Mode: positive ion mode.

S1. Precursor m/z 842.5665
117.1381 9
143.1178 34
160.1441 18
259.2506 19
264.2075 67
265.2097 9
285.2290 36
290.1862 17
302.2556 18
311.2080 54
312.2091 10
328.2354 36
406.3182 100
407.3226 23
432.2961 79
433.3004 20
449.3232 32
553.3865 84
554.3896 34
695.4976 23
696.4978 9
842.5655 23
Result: Low-mass fragments fit 160.1441 C7H18N3O+, 143.1178 C7H15N2O+. No confident formula. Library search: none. RT 6.9 min.

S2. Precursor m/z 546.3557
86.0966 5 C5H12N+
104.1069 22 C5H14NO+
124.9995 6 C2H6O4P+
184.0733 100 C5H15NO4P+
185.0760 5
528.3436 4 C28H51NO6P+ loss of H2O
546.3545 15 C28H53NO7P+ (precursor)
Result: Likely the lipid LPC 20:3 (C28H52NO7P, [M+H]+). RT 7.0 min.

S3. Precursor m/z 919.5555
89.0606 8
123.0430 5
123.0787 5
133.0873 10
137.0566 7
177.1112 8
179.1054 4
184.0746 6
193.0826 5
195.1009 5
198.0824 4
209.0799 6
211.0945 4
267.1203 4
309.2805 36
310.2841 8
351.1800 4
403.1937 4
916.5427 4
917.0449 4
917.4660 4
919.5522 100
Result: No confident formula. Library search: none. RT 8.0 min.

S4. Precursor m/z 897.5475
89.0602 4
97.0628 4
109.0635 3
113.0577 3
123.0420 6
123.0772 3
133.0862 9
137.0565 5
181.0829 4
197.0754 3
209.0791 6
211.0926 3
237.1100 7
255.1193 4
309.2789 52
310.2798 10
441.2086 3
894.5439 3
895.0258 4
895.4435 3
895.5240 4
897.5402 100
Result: Low-mass fragments fit 133.0862 C6H13O3+, 89.0602 C4H9O2+. Possible markers: 133.0862 (polyethylene glycol unit). No confident formula. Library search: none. RT 8.0 min.

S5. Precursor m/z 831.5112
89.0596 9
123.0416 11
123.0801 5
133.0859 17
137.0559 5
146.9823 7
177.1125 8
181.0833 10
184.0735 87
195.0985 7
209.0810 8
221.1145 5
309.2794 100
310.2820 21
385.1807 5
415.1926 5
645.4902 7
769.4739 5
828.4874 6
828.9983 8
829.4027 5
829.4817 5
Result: Low-mass fragments fit 133.0859 C6H13O3+, 89.0596 C4H9O2+. Possible markers: 133.0859 (polyethylene glycol unit). No confident formula. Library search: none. RT 8.1 min.

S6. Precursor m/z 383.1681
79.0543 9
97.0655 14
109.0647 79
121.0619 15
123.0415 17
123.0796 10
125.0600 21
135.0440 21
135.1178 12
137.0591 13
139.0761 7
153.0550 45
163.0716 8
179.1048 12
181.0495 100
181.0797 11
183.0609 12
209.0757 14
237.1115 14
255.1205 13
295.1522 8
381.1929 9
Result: Low-mass fragments fit 153.0550 C8H9O3+, 125.0600 C7H9O2+, 109.0647 C7H9O+, 79.0543 C6H7+. No confident formula. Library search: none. RT 8.4 min.

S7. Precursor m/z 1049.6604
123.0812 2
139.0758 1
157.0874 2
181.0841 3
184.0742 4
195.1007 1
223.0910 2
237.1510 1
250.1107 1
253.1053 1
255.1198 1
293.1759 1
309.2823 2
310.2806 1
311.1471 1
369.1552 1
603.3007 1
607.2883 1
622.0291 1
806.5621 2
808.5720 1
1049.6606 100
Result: Low-mass fragments fit 139.0758 C8H11O2+. No confident formula. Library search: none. RT 8.6 min.

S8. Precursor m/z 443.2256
97.0649 26 C6H9O+
109.1031 23
121.0642 26 C8H9O+
123.0428 100
123.0815 71
137.0576 25
137.0959 21 C9H13O+
163.0737 16 C8H12NaO2+
179.0663 21
179.1048 18 C9H16NaO2+
181.0839 54
183.0622 52
193.0829 16
195.0974 23
197.0783 58
209.0798 22
223.0944 45 C10H16NaO4+
237.1106 60
251.1267 24
255.1192 67
295.1568 27
443.2246 20 C20H36NaO9+ (precursor)
Result: Ion C20H36NaO9+, likely [M+Na]+ of C20H36O9; structure open. RT 9.3 min.

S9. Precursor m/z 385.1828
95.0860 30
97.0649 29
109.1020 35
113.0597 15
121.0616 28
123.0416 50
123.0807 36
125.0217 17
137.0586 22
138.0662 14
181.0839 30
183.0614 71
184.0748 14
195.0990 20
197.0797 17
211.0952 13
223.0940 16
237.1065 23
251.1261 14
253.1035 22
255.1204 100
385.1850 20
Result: Low-mass fragments fit 138.0662 C6H8N3O+, 113.0597 C6H9O2+, 97.0649 C6H9O+, 95.0860 C7H11+. Formula candidates: C15H25N6O6+ (80% of fragment height). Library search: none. RT 9.7 min.

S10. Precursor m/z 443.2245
123.0411 100
123.0806 42
137.0562 44
137.0959 24 C9H13O+
139.0756 22 C8H11O2+
165.0529 32 C7H10NaO3+
177.0884 29 C9H14NaO2+
179.0683 25 C8H12NaO3+
181.0836 53
183.0637 37
193.0841 34
195.0990 21
197.0764 46
209.0768 30
223.0951 23 C10H16NaO4+
235.1310 24 C12H20NaO3+
237.1080 42
237.1444 30
251.1227 26
255.1206 69
311.1467 29 C14H24NaO6+ loss of C6H12O3
443.2272 38 C20H36NaO9+ (precursor)
Result: Best ion formula, uncertain: C20H36NaO9+. A better scan would help confirm this. RT 9.9 min.

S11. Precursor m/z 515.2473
123.0417 100
123.0793 56
125.0610 33
137.0566 76
163.0720 34
179.0694 34 C10H11O3+
181.0829 96
183.0645 42
193.0829 40
195.0995 55
197.0784 81
209.0782 64
211.0941 41 C7H11N6O2+
237.1085 54
251.1262 39 C12H17N3O3+•
253.1052 33 C9H13N6O3+
255.1192 66
256.2642 61
267.1220 48
283.1145 31
283.2634 39
512.5063 54
Result: Best ion formula, uncertain: C21H35N6O9+. This spectrum alone may not be enough to confirm it. RT 9.9 min.

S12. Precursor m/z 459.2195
109.1008 23 C8H13+
113.0586 21
121.1003 22 C9H13+
123.0433 56
123.0811 46
137.0580 46
138.0623 19
139.0739 24 C6H12NaO2+
181.0845 49
183.0632 37
193.0843 22
195.0988 25
197.0793 46
209.0775 16
211.0935 19 C9H16NaO4+
237.1078 19
251.1235 16
253.1040 16 C11H18NaO5+
255.1214 100
269.1346 27
325.1638 17 C17H25O6+ loss of C3H11NaO4
457.2394 17
Result: Best ion formula, uncertain: C20H36NaO10+. This ion alone may not settle the call. RT 10.1 min.

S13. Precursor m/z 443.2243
95.0853 31 C7H11+
97.0650 42 C6H9O+
121.0640 34 C8H9O+
121.1025 27
123.0415 100
123.0807 90
124.0863 43
137.0571 44
139.0741 32
177.0878 30 C9H14NaO2+
179.1034 27 C9H16NaO2+
181.0832 76
183.0639 34
195.0989 35
197.0776 61
209.0771 40
235.1297 56 C12H20NaO3+
237.1082 63
237.1438 30
255.1208 88
313.1615 26 C14H26NaO6+ loss of C6H10O3
443.2196 35
Result: Best ion formula, uncertain: C20H36NaO9+. A better scan would help confirm this. RT 10.1 min.

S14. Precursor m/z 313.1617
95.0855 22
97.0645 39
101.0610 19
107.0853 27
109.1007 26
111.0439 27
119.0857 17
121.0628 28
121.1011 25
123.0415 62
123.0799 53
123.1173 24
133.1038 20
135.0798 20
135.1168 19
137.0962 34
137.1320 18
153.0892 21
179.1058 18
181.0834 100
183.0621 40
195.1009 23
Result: Low-mass fragments fit 137.1320 C10H17+, 137.0962 C9H13O+, 135.1168 C10H15+, 123.1173 C9H15+, 121.1011 C9H13+, 119.0857 C9H11+, 111.0439 C6H7O2+, 107.0853 C8H11+, 97.0645 C6H9O+, 95.0855 C7H11+. No confident formula. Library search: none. RT 10.2 min.

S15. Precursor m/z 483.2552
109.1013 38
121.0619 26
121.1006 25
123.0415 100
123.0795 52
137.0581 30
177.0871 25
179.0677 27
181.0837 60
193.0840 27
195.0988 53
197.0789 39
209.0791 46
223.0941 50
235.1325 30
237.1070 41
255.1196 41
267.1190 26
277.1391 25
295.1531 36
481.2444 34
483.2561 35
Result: Low-mass fragments fit 109.1013 C8H13+. No confident formula. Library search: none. RT 10.2 min.

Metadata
Study organism: Homo sapiens
Mass spectrometer: maXis
Sample: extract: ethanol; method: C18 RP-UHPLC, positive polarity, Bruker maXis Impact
Title: CIAO C18-LC-MS/MS Positive Polarity
